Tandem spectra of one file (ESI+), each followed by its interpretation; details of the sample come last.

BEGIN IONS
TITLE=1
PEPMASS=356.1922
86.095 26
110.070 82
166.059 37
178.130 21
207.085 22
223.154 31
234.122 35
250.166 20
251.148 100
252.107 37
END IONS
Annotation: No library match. No formula scored well. By mass alone: 86.095 C5H12N+. Often a marker: 86.095 (leucine or isoleucine immonium); isomers are possible. RT 1.3 min.

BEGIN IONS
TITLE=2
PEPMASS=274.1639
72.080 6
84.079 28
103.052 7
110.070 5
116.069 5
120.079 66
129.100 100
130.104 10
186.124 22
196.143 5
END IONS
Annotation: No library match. No formula scored well. By mass alone: 116.069 C5H10NO2+, 84.079 C5H10N+, 72.080 C4H10N+. Often a marker: 84.079 (lysine or pipecolate immonium); isomers are possible. RT 2.2 min.

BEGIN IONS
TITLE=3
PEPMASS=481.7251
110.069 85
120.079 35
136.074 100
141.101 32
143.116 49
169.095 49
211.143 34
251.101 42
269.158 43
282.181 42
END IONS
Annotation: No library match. No formula scored well. RT 3.2 min.

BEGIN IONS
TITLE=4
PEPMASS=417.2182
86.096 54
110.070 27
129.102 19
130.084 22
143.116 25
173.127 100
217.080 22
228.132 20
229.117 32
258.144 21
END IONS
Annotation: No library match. No formula scored well. By mass alone: 86.096 C5H12N+. Often a marker: 86.096 (leucine or isoleucine immonium); isomers are possible. RT 2.8 min.

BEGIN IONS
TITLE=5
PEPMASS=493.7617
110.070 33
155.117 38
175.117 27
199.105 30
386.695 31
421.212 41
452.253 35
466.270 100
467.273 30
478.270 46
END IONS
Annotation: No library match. No formula scored well. RT 2.8 min.

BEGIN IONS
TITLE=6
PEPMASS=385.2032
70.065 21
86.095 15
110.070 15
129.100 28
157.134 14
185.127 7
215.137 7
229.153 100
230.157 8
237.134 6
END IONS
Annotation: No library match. No formula scored well. By mass alone: 86.095 C5H12N+, 70.065 C4H8N+. Often a marker: 86.095 (leucine or isoleucine immonium), 70.065 (proline immonium); isomers are possible. RT 3.0 min.

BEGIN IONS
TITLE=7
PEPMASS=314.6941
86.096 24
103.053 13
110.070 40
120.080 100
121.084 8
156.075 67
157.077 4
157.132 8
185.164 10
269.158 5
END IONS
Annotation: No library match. No formula scored well. By mass alone: 86.096 C5H12N+. Often a marker: 86.096 (leucine or isoleucine immonium); isomers are possible. RT 3.3 min.

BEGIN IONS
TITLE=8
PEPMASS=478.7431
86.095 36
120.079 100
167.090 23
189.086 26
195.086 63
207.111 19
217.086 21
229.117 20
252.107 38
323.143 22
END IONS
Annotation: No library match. No formula scored well. By mass alone: 86.095 C5H12N+. Often a marker: 86.095 (leucine or isoleucine immonium); isomers are possible. RT 2.6 min.

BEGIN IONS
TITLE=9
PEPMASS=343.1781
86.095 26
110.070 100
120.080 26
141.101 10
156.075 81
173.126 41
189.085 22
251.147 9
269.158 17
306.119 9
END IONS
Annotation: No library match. No formula scored well. By mass alone: 86.095 C5H12N+. Often a marker: 86.095 (leucine or isoleucine immonium); isomers are possible. RT 2.4 min.

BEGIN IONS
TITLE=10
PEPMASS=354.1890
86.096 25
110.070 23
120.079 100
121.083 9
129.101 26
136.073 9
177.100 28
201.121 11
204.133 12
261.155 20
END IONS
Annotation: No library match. No formula scored well. By mass alone: 86.096 C5H12N+. Often a marker: 86.096 (leucine or isoleucine immonium); isomers are possible. RT 2.7 min.

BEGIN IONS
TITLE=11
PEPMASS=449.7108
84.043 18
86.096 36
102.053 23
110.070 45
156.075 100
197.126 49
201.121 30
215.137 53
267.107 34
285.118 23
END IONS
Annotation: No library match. No formula scored well. By mass alone: 102.053 C4H8NO2+, 86.096 C5H12N+. Often a marker: 86.096 (leucine or isoleucine immonium); isomers are possible. RT 2.7 min.

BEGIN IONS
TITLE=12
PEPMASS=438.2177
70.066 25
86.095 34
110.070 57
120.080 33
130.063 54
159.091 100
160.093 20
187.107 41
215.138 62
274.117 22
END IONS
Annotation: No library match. No formula scored well. By mass alone: 86.095 C5H12N+, 70.066 C4H8N+. Often a marker: 86.095 (leucine or isoleucine immonium), 70.066 (proline immonium); isomers are possible. RT 3.3 min.

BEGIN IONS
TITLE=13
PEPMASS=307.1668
84.081 18 C5H10N+
86.096 12 C5H12N+
110.070 59
120.079 33
129.101 32 C6H13N2O+
156.076 100
157.077 8
180.100 10 C10H14NO2+
217.133 17 C13H17N2O+
303.146 10
END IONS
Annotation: Ion formula C16H23N2O4+; adduct and structure open. A better scan would help confirm this. RT 3.4 min.

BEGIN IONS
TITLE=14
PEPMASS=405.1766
86.096 59 C5H12N+
102.054 19 C4H8NO2+
120.079 12
145.095 100 C6H13N2O2+
146.058 22 C9H8NO+
157.131 28 C8H17N2O+
159.091 16 C10H11N2+
173.090 80 C7H13N2O3+
188.069 81 C11H10NO2+
231.169 22
END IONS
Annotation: Ion C19H25N4O6+, likely [M+H]+ of C19H24N4O6; structure open. RT 2.6 min.
Possible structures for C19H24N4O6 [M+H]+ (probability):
45% CC(N)C(=O)NC(CCC(=O)O)C(=O)NC(Cc1c[nH]c2ccccc12)C(=O)O
12% CC(NC(=O)C(N)CCC(=O)O)C(=O)NC(Cc1c[nH]c2ccccc12)C(=O)O
5% CC(N)C(=O)NC(CCC(=O)NC(Cc1c[nH]c2ccccc12)C(=O)O)C(=O)O
38% something else

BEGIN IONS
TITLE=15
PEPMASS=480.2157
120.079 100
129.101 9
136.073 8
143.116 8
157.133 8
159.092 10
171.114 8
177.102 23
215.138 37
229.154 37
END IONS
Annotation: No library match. No formula scored well. RT 3.4 min.

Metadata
Organism: Mus musculus
Instrument: impact
Run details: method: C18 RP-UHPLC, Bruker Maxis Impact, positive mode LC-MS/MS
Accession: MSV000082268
